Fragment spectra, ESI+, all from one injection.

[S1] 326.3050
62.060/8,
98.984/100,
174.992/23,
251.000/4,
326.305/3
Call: Ion formula C20H40NO2+; adduct and structure open. Much of the strong signal is not assigned to this ion. Collision energy 27.5.

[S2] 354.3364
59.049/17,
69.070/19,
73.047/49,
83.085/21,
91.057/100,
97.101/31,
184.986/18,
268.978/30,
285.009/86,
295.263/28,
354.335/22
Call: Mass differences fit C3H9N to 295.263. Tentative composition C22H44NO2+. Much of the strong signal is not assigned to this ion. Collision energy 27.5.

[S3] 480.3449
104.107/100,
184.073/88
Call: Ion formula C24H51NO6P+; adduct and structure open. Class: Glycerophospholipids. Collision energy 27.5.

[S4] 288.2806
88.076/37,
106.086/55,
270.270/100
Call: Mass differences fit H2O to 270.270. Tentative composition C17H36NO2+. What was isolated is the M+2 isotope of that ion. Collision energy 27.5.

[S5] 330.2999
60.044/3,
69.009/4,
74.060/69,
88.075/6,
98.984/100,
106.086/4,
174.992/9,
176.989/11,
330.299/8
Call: Ion formula C19H40NO3+; adduct and structure open. Much of the strong signal is not assigned to this ion. Collision energy 27.5.

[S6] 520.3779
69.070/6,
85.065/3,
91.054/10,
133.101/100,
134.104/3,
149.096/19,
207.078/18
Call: Low-mass fragments fit 149.096 C10H13O+, 133.101 C10H13+, 91.054 C7H7+, 69.070 C5H9+. No formula scored well. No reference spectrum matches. Collision energy 27.5.

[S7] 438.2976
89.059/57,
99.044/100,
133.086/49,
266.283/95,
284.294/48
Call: A weak lead: LPE O-16:1, C21H44NO6P, [M+H]+. Collision energy 27.5.

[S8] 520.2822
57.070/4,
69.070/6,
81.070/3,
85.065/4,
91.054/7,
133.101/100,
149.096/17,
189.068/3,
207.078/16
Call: Low-mass fragments fit 149.096 C10H13O+, 133.101 C10H13+, 91.054 C7H7+, 69.070 C5H9+. No formula scored well. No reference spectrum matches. Collision energy 27.5.

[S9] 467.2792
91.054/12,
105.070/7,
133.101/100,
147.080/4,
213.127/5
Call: Tentative composition C29H39O5+. Collision energy 27.5.
Chance of each structure for C29H40O6 [M+H-H2O]+: CCCc1ccc(C2OC(C(O)CO)C3OC(c4ccc(CCC)cc4)OC(CCC)C3O2)cc1, p=23%; none of these, p=77%

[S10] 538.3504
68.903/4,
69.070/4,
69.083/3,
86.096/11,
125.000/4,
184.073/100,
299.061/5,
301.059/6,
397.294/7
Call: Likely formula C26H52NO8P ([M+H]+, ion C26H53NO8P+). Collision energy 27.5.

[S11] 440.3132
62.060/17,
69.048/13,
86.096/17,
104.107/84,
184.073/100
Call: Likely the lipid LPC O-13:0 (C21H46NO6P, [M+H]+). Collision energy 27.5.

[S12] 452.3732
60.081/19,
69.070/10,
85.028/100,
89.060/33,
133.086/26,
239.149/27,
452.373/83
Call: Low-mass fragments fit 133.086 C6H13O3+, 89.060 C4H9O2+, 85.028 C4H5O2+, 69.070 C5H9+, 60.081 C3H10N+. No formula scored well. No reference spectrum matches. Collision energy 27.5.

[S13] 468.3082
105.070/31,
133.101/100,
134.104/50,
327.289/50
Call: Mass differences fit C2H8NO4P to 327.289. Tentative composition C22H47NO7P+. Collision energy 27.5.

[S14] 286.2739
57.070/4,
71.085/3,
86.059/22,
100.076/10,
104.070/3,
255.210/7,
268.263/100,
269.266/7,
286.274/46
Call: Mass differences fit H2O to 268.263. Likely formula C17H35NO2 ([M+H]+, ion C17H36NO2+). Collision energy 27.5.

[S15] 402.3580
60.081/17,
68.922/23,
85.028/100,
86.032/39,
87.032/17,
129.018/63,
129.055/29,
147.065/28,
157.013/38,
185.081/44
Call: Low-mass fragments fit 157.013 C6H5O5+, 147.065 C6H11O4+, 129.055 C6H9O3+, 129.018 C5H5O4+, 85.028 C4H5O2+. No formula scored well. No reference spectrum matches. Collision energy 27.5.

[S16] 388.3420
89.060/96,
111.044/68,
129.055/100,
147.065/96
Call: Tentatively Di(2-ethylhexyl) adipate, CCCCC(CC)COC(=O)CCCCC(=O)OCC(CC)CCCC (C22H42O4, [M+NH4]+). Class: Fatty Acyls. Collision energy 27.5.
Chance of each structure for C22H42O4 [M+NH4]+: Di(2-ethylhexyl) adipate, CCCCC(CC)COC(=O)CCCCC(=O)OCC(CC)CCCC, p=53%; Dioctyl adipate, CCCCCCCCOC(=O)CCCCC(=O)OCCCCCCCC, p=12%; dioctan-2-yl hexanedioate, CCCCCCC(C)OC(=O)CCCCC(=O)OC(C)CCCCCC, p=7%; 6-hexadecan-7-yloxy-6-oxohexanoic acid, CCCCCCCCCC(CCCCCC)OC(=O)CCCCC(=O)O, p=7%; 6-hexadecan-8-yloxy-6-oxohexanoic acid, CCCCCCCCC(CCCCCCC)OC(=O)CCCCC(=O)O, p=4%; none of these, p=17%

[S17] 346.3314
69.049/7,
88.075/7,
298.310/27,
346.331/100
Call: Likely formula C20H43NO3 ([M+H]+, ion C20H44NO3+). Collision energy 27.5.
Chance of each structure for C20H40O3 [M+NH4]+: Glycol stearate, CCCCCCCCCCCCCCCCCC(=O)OCCO, p=11%; none of these, p=89%

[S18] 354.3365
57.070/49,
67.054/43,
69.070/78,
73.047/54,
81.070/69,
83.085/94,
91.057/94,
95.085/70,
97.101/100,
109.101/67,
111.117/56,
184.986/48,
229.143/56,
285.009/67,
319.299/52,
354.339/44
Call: Mass differences fit H2O + NH3 to 319.299. Tentative composition C22H44NO2+. Collision energy 27.5.

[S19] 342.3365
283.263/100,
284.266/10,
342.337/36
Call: Mass differences fit C3H9N to 283.263. Tentatively hexadecanoylcholine, CCCCCCCCCCCCCCCC(=O)OCC[N+](C)(C)C or a related isomer (C21H44NO2, [M]+). Collision energy 27.5.
Chance of each structure for C21H44NO2 [M]+: hexadecanoylcholine, CCCCCCCCCCCCCCCC(=O)OCC[N+](C)(C)C, p=67%; none of these, p=33%

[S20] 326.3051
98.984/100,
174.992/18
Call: Ion formula C20H40NO2+; adduct and structure open. Much of the strong signal is not assigned to this ion. Collision energy 27.5.

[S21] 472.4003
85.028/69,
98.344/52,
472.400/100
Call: Tentative composition C27H54NO5+. This ion alone may not settle the call. Collision energy 27.5.

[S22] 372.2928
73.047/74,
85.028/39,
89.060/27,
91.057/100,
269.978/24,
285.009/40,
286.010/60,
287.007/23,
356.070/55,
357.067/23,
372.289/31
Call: Low-mass fragments fit 89.060 C4H9O2+, 85.028 C4H5O2+. No formula scored well. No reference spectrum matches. Collision energy 27.5.
